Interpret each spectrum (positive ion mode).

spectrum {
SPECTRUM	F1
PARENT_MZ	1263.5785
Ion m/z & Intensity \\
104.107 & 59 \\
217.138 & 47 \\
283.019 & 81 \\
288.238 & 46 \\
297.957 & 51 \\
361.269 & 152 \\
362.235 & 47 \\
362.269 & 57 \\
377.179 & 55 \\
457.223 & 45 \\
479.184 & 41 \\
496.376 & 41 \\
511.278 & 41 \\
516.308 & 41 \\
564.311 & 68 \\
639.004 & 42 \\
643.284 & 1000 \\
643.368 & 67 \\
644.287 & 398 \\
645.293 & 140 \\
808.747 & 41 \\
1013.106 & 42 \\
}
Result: Ion formula probably C58H98NaO24P2+. Another ion of the same compound would help confirm this. Much of the strong signal is not assigned to this ion. Observed at 6.4 min.

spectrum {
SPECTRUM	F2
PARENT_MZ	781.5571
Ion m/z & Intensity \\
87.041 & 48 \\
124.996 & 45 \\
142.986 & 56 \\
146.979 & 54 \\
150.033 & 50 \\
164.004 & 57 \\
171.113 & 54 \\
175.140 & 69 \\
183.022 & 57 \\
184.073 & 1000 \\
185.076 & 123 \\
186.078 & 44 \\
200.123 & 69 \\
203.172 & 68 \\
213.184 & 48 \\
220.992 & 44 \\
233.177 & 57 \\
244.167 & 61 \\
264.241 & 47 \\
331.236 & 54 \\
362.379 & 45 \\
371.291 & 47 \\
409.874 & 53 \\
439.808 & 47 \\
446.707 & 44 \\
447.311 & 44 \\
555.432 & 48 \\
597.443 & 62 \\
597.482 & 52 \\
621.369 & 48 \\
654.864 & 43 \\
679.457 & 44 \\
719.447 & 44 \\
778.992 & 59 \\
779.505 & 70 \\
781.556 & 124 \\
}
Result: A weak lead: PC 36:5, C44H78NO8P, [M+H]+. What was isolated is the M+1 isotope of that ion. (p = 0.62). Observed at 10.0 min.

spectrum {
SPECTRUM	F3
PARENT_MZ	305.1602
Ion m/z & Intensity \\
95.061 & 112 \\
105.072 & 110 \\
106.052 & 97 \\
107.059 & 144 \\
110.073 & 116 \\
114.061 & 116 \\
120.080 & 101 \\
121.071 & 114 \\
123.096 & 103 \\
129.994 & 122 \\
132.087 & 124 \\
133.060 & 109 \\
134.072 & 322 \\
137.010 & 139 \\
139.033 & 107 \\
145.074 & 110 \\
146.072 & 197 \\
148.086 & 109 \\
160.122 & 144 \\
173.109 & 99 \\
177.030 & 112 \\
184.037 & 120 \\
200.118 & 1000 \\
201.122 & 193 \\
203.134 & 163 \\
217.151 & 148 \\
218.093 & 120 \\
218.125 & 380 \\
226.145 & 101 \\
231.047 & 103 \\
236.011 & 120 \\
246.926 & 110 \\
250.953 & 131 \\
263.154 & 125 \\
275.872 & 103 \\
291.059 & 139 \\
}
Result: Ion formula probably C15H21N4O3+. (p = 0.58). Observed at 3.2 min.
Fragment ions: 95.061 C5H7N2+ | 107.059 C6H7N2+ loss of C9H14N2O3 | 120.080 C8H10N+ loss of C7H11N3O3 | 133.060 C4H9N2O3+ loss of C11H12N2 | 134.072 C7H8N3+ loss of C8H13NO3 | 137.010 C4HN4O2+ loss of C11H20O | 146.072 C8H8N3+ loss of C7H13NO3 | 148.086 C8H10N3+ loss of C7H11NO3 | 177.030 C8H5N2O3+ loss of C7H16N2 | 200.118 C12H14N3+ loss of C3H7NO3 | 218.093 C11H12N3O2+ loss of C4H9NO

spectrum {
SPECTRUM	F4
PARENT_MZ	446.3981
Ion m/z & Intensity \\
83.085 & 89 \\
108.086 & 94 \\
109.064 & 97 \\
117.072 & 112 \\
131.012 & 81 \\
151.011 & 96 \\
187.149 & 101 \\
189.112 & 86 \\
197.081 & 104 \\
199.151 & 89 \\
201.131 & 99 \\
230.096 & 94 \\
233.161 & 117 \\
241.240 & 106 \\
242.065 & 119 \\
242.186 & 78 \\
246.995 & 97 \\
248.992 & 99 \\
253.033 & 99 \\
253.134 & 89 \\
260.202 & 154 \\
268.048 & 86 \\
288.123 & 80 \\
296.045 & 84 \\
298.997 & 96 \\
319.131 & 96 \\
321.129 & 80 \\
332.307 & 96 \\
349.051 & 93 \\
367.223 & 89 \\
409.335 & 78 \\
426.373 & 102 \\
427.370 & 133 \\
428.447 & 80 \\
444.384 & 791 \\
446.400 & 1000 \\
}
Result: Ion formula probably C29H52NO2+. Observed at 5.1 min.

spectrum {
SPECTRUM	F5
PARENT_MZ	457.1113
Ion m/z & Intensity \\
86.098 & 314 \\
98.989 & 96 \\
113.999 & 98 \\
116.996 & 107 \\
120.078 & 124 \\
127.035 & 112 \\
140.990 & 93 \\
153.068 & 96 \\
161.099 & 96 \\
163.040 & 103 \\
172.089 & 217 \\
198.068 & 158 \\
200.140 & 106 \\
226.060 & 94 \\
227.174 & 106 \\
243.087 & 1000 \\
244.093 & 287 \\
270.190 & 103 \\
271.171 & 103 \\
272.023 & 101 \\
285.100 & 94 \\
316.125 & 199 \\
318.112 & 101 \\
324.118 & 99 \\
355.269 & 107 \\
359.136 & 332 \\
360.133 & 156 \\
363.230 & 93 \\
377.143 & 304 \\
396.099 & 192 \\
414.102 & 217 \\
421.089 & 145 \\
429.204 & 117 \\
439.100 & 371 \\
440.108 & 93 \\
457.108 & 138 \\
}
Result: Tentatively flavin mononucleotide, Cc1cc2nc3c(O)nc(=O)nc-3n(CC(O)C(O)C(O)COP(=O)(O)O)c2cc1C (C17H21N4O9P, [M+H]+). (p = 0.57). Observed at 3.2 min.
Possible structures for C17H21N4O9P [M+H]+ (probability): flavin mononucleotide, Cc1cc2nc3c(O)nc(=O)nc-3n(CC(O)C(O)C(O)COP(=O)(O)O)c2cc1C (0.57) | Cc1ccc2c(nc3c(=O)[nH]c(=O)nc-3n2CC(O)C(O)C(O)COP(=O)(O)O)c1C (0.10) | Cc1cc2nc3c(=O)[nH]c(=O)nc-3n(CC(O)C(O)C(CO)OP(=O)(O)O)c2cc1C (0.10) | Cc1cc2nc3c(=O)[nH]c(=O)nc-3n(CC(O)C(OP(=O)(O)O)C(O)CO)c2cc1C (0.09) | Cc1cc2nc3c(=O)[nH]c(=O)nc-3n(CC(OP(=O)(O)O)C(O)C(O)CO)c2cc1C (0.05) | other (0.09)
Fragment ions: 153.068 C5H14O3P+ | 200.140 C9H18N3O2+ | 285.100 C12H18N2O4P+ loss of C5H4N2O5 | 324.118 C14H18N3O6+ loss of C3H4NO3P | 359.136 C17H19N4O5+ loss of H3PO4 | 421.089 C17H18N4O7P+ loss of 2 H2O | 439.100 C17H20N4O8P+ loss of H2O | 457.108 C17H22N4O9P+ precursor

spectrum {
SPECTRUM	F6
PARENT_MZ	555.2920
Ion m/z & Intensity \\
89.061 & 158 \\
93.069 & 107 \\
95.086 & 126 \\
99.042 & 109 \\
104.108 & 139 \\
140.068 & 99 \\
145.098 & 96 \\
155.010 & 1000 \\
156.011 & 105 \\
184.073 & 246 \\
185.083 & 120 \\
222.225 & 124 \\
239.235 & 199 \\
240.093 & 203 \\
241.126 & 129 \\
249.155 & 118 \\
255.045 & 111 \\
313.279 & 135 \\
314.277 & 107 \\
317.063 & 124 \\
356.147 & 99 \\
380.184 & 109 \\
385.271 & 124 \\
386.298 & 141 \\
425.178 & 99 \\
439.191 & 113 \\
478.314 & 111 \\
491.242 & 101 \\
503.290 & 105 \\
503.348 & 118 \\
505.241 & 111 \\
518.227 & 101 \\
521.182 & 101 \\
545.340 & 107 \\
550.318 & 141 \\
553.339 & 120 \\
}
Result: Ion formula probably C30H44NaO8+. (p = 0.63). Observed at 6.6 min.
Fragment ions: 93.069 C7H9+ | 95.086 C7H11+ | 99.042 C3H8NaO2+ | 240.093 C19H12+• | 317.063 C14H14NaO7+ | 380.184 C20H28O7+• | 385.271 C23H38NaO3+ loss of C7H6O5 | 386.298 C29H38+•

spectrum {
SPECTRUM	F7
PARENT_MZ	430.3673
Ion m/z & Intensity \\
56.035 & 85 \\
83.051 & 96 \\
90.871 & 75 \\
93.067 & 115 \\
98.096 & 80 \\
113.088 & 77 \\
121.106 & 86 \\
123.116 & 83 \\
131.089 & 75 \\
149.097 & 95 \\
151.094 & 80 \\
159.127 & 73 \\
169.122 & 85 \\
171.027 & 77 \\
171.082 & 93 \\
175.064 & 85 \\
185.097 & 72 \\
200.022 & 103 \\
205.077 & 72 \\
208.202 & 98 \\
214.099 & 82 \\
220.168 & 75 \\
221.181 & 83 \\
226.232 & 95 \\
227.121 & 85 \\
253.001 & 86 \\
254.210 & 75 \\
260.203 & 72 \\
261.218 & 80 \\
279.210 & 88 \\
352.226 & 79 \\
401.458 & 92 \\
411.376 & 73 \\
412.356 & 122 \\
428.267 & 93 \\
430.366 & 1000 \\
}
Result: Ion formula probably C28H48NO2+. Observed at 4.8 min.

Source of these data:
Source: Mus musculus
Instrument: maXis
Method: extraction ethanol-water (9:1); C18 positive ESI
Sex: female
Health: healthy
Genotype: specific pathogen free
Extract: ethanol-water (9:1)
Study: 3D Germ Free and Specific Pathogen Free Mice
Tags: mouse
